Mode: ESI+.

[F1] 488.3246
83.0857 | 3,
85.1012 | 18 (C6H13+),
89.0597 | 100 (C4H9O2+),
97.1010 | 3,
107.0700 | 5 (C4H11O3+),
133.0858 | 36,
151.0963 | 6 (C6H15O4+),
177.1120 | 9 (C8H17O4+),
195.1225 | 27 (C8H19O5+),
391.3413 | 67 (C22H47O5+ (loss of H3NO3S))
Annotation: Likely CCCCCCCCCCCCCCOCCOCCOCCOCCOS(=O)(=O)O or a close isomer (C22H46O8S, [M+NH4]+). Class: Organic sulfuric acids and derivatives. Estimated probability 0.74. Eluted at 5.6 min.
Ranked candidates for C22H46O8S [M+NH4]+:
CCCCCCCCCCCCCCOCCOCCOCCOCCOS(=O)(=O)O, p=74%
not listed, p=26%

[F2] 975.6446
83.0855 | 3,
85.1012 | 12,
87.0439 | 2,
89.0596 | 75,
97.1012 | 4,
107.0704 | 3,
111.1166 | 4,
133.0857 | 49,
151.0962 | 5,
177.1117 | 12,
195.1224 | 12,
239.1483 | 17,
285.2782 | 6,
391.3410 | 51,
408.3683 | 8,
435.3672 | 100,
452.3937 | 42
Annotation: Low-mass fragments fit 151.0962 C6H15O4+, 89.0596 C4H9O2+, 85.1012 C6H13+. Eluted at 5.6 min.

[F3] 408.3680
83.0856 | 2,
85.1012 | 18 (C6H13+),
89.0596 | 100,
97.1012 | 3,
107.0702 | 6 (C4H11O3+),
133.0857 | 37,
151.0962 | 5 (C6H15O4+),
177.1117 | 7,
195.1224 | 22 (C8H19O5+),
285.2771 | 2,
391.3411 | 27 (C22H47O5+ (loss of NH3))
Annotation: [M+NH4]+ of C22H46O5; a weak lead is 2-[2-[2-(2-tetradecoxyethoxy)ethoxy]ethoxy]ethanol, CCCCCCCCCCCCCCOCCOCCOCCOCCO or something close to it. Class: Organooxygen compounds. Estimated probability 0.69. Eluted at 5.6 min.
Ranked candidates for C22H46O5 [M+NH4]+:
2-[2-[2-(2-tetradecoxyethoxy)ethoxy]ethoxy]ethanol, CCCCCCCCCCCCCCOCCOCCOCCOCCO, p=69%
not listed, p=31%

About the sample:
Source given for the study: Homo sapiens
Instrument: Q Exactive
Run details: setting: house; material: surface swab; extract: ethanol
Project: Homechem LCMS data
